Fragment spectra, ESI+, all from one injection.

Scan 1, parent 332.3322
91.054; 100 "C7H7+"
332.333; 34 "precursor"
240.270; 21
199.938; 11
102.093; 8
184.073; 6
104.108; 5
124.999; 4
272.970; 4
271.003; 4
330.314; 4
86.097; 4
256.030; 3
241.271; 3
259.013; 3
257.999; 3
231.924; 2
168.975; 2
Ion formula probably C23H42N+. This scan alone may not settle the call. RT = 3.3 min

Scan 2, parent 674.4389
184.074; 100
86.096; 25 "C5H12N+"
125.000; 22
185.076; 5
674.435; 3 "precursor"
104.107; 2
87.100; 2
91.055; 1
143.007; 1
98.984; 1
109.101; 1
Ion formula probably C35H65NO9P+. Class: Glycerophospholipids. RT = 3.3 min

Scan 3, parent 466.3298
294.316; 100 "C20H40N+"
85.028; 59 "C4H5O2+"
466.330; 45 "precursor"
312.325; 38 "C20H42NO+"
295.321; 16
98.983; 16 "H4O4P+"
84.081; 15 "C5H10N+"
81.070; 14 "C6H9+"
184.071; 12
392.295; 11
464.317; 6
104.107; 6 "C5H14NO+"
82.065; 5 "C5H8N+"
79.054; 5 "C6H7+"
95.086; 5 "C7H11+"
137.043; 4
155.006; 4
460.169; 4
Likely the lipid LPE O-18:1 (C23H48NO6P, [M+H]+). RT = 3.4 min

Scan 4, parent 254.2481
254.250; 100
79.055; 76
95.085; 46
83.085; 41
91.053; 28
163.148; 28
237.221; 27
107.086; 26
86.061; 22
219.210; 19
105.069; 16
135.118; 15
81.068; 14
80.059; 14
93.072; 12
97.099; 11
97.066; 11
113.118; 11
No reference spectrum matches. Candidate ion formulas, none certain: C16H32NO+ (67% of fragment height). Under C16H32NO+: fragments: 237.221 C16H29O+, 219.210 C16H27+, 107.086 C8H11+, 105.069 C8H9+, 95.085 C7H11+, 91.053 C7H7+, 86.061 C4H8NO+, 83.085 C6H11+, 79.055 C6H7+. Neutral losses: NH3 to 237.221, H2O + NH3 to 219.210. RT = 3.4 min

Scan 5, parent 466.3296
294.316; 100 "C20H40N+"
466.329; 33 "precursor"
312.328; 33
295.319; 31
98.985; 24
84.081; 19 "C5H10N+"
85.028; 15 "C4H5O2+"
313.333; 7
95.085; 7 "C7H11+"
97.103; 5
184.074; 5
85.101; 5 "C6H13+"
116.996; 4
127.032; 4
208.933; 4
81.069; 4
166.063; 4
124.998; 4
Likely the lipid LPE O-18:1 (C23H48NO6P, [M+H]+). RT = 3.4 min

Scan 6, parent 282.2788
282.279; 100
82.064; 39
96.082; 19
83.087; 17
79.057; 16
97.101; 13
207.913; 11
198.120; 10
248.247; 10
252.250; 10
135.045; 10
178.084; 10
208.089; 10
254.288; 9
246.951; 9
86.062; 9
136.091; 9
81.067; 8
Composition C18H36NO+; not identified further. RT = 3.4 min

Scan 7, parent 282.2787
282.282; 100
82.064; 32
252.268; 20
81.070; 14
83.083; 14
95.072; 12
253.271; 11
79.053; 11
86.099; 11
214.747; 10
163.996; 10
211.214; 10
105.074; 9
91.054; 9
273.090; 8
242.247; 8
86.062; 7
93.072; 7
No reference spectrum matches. Candidate ion formulas, none certain: C18H36NO+ (40% of fragment height). Neutral losses: CH2O to 252.268. By mass alone: 81.070 C6H9+. RT = 3.4 min

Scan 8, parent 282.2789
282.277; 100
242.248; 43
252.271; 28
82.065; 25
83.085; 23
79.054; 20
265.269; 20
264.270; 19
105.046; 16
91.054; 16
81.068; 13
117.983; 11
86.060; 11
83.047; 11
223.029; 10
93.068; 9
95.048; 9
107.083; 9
Composition C18H36NO+; not identified further. RT = 3.5 min

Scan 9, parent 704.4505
184.073; 100
86.096; 26 "C5H12N+"
125.000; 21
185.076; 6
704.449; 3 "precursor"
87.100; 2
98.984; 2
104.107; 1
95.084; 1
Tentatively the lipid PC 28:3;O2 (C36H66NO10P, [M+H]+). RT = 3.5 min

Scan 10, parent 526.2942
184.073; 100
86.096; 46 "C5H12N+"
125.000; 42
104.107; 29 "C5H14NO+"
385.274; 25 "C25H37O3+"
524.373; 21
79.054; 18 "C6H7+"
91.054; 16 "C7H7+"
81.070; 12 "C6H9+"
98.984; 9 "H4O4P+"
105.069; 7 "C8H9+"
93.070; 7 "C7H9+"
387.290; 6 "C25H39O3+"
185.076; 6
341.305; 6 "C21H41O3+"
105.044; 5
119.085; 5 "C9H11+"
386.278; 5
Ion formula probably C27H45NO7P+. RT = 3.5 min

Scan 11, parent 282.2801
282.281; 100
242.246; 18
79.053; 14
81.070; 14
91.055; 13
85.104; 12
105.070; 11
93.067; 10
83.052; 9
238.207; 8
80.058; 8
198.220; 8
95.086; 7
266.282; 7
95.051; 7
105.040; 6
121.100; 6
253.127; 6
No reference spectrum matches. Candidate ion formulas, none certain: C18H36NO+ (49% of fragment height). By mass alone: 95.086 C7H11+, 81.070 C6H9+. RT = 3.5 min

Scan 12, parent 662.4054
184.073; 100
86.096; 29 "C5H12N+"
124.999; 29
185.076; 6
662.404; 3 "precursor"
521.390; 3
81.034; 3
98.983; 2
341.304; 2
135.080; 2
95.084; 2
104.107; 2
660.423; 2
81.070; 2
91.054; 2
522.392; 2
85.101; 2
89.060; 1
Ion formula probably C33H61NO10P+. RT = 3.5 min

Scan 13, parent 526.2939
184.073; 100
86.096; 57 "C5H12N+"
124.999; 45
385.274; 36 "C25H37O3+"
104.107; 35 "C5H14NO+"
524.373; 24
79.054; 19 "C6H7+"
91.053; 15 "C7H7+"
105.069; 14 "C8H9+"
81.070; 13 "C6H9+"
93.070; 11 "C7H9+"
98.984; 11 "H4O4P+"
95.085; 9 "C7H11+"
386.277; 8
341.308; 7
119.085; 7 "C9H11+"
387.290; 6 "C25H39O3+"
185.075; 6
Ion formula probably C27H45NO7P+. RT = 3.5 min

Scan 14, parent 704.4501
184.073; 100
86.096; 26 "C5H12N+"
125.000; 21
704.448; 5 "precursor"
185.076; 4
98.985; 2
104.107; 2
87.100; 2
Tentatively the lipid PC 28:3;O2 (C36H66NO10P, [M+H]+). RT = 3.5 min

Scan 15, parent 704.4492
184.073; 100
86.096; 25 "C5H12N+"
124.999; 19
185.077; 5
704.447; 5 "precursor"
104.107; 2
143.011; 1
98.983; 1
81.034; 1
Tentatively the lipid PC 28:3;O2 (C36H66NO10P, [M+H]+). RT = 3.5 min

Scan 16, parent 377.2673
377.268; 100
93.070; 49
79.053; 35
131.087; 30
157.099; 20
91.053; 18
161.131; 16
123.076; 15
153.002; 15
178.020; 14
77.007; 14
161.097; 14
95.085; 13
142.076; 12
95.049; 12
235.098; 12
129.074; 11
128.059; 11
Ion formula probably C23H37O4+. RT = 3.6 min

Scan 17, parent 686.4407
184.073; 100
125.000; 24
86.096; 24 "C5H12N+"
185.076; 6
87.101; 3
686.438; 2 "precursor"
98.985; 2
104.107; 2
81.069; 2
95.085; 2
105.070; 1
143.006; 1
184.039; 1
93.070; 1
Ion formula probably C36H65NO9P+. Class: Glycerophospholipids. RT = 3.6 min

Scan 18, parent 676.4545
184.073; 100
86.096; 24 "C5H12N+"
124.999; 23
185.076; 5
676.457; 3 "precursor"
674.440; 2
98.983; 2
104.106; 1
143.009; 1
87.099; 1
Ion formula probably C35H67NO9P+. RT = 3.6 min

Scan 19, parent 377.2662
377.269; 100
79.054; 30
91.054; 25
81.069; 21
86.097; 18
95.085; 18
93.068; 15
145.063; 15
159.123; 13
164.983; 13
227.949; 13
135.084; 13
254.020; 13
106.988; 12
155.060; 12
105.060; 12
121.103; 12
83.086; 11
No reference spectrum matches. Formula: undetermined. By mass alone: 159.123 C6H15N4O+, 95.085 C7H11+, 91.054 C7H7+, 86.097 C5H12N+, 83.086 C6H11+, 79.054 C6H7+. Possible markers: 91.054 (benzyl or tropylium), 86.097 (leucine or isoleucine immonium). RT = 3.6 min

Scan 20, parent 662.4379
184.074; 100
86.097; 29 "C5H12N+"
125.000; 24
185.077; 5
662.442; 5 "precursor"
98.983; 2
87.099; 2
81.070; 2
143.012; 1
660.434; 1
135.080; 1
104.107; 1
341.304; 1
93.069; 1
91.054; 1
Likely the lipid PS O-28:2 (C34H64NO9P, [M+H]+). RT = 3.6 min

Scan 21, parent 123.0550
123.056; 100 "precursor"
80.049; 83 "C5H6N+ (HNCO lost)"
96.044; 31 "C5H6NO+ (HCN lost)"
78.033; 25 "C5H4N+ (CH3NO lost)"
82.065; 6
[M+H]+ of C6H6N2O, probably Nicotinamide, NC(=O)c1cccnc1. Class: Pyridines and derivatives. RT = 3.7 min.
Ranked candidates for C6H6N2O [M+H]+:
0.90 Nicotinamide, NC(=O)c1cccnc1
0.10 other

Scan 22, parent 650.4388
184.073; 100
86.096; 31 "C5H12N+"
125.000; 24
185.078; 8
650.439; 6 "precursor"
104.108; 3
81.070; 3
79.053; 2
506.387; 2
98.983; 2
93.072; 2
87.099; 2
186.080; 2
85.028; 1
85.105; 1
95.049; 1
648.421; 1
97.068; 1
Tentatively the lipid PC 25:1;O (C33H65NO9P, [M]+). RT = 3.7 min

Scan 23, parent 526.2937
385.274; 100 "C25H37O3+"
184.073; 91
91.054; 63 "C7H7+"
79.054; 60 "C6H7+"
86.096; 52 "C5H12N+"
104.107; 50 "C5H14NO+"
124.999; 49
105.070; 33 "C8H9+"
93.069; 31 "C7H9+"
81.070; 29 "C6H9+"
387.288; 29 "C25H39O3+"
119.085; 21 "C9H11+"
386.277; 20
524.374; 20
105.045; 17
98.984; 16 "H4O4P+"
95.086; 13 "C7H11+"
131.085; 12 "C10H11+"
Ion formula probably C27H45NO7P+. RT = 3.7 min

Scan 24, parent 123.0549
123.056; 100 "precursor"
80.049; 72 "C5H6N+ (HNCO lost)"
96.046; 23
83.059; 16
106.029; 12 "C6H4NO+ (NH3 lost)"
78.033; 8 "C5H4N+ (CH3NO lost)"
110.946; 5
107.062; 4
98.940; 4
119.955; 3
[M+H]+ of C6H6N2O, probably Nicotinamide, NC(=O)c1cccnc1. Class: Pyridines and derivatives. RT = 3.7 min.
Ranked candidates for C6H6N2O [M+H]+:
0.87 Nicotinamide, NC(=O)c1cccnc1
0.13 other

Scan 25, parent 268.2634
268.263; 100 "precursor"
83.085; 18 "C6H11+"
116.107; 10 "C6H14NO+"
135.116; 9 "C10H15+"
170.154; 7 "C10H20NO+ (C7H14 lost)"
186.185; 6 "C11H24NO+ (C6H10 lost)"
207.063; 6
252.243; 6
162.001; 6
252.273; 6
172.918; 6
205.938; 6
249.076; 6
171.116; 5
172.099; 5
111.079; 3 "C7H11O+"
Ion C17H34NO+, likely [M+H]+ of C17H33NO; structure open. RT = 3.7 min

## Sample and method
Organism: Mus musculus
MS platform: maXis
Study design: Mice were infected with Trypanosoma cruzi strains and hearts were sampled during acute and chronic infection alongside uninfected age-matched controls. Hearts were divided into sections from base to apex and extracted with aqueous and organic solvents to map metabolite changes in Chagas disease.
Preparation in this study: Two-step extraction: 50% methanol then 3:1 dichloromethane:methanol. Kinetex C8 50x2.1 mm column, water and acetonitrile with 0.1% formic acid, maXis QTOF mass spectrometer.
Material: heart tissue
Health: uninfected control
Data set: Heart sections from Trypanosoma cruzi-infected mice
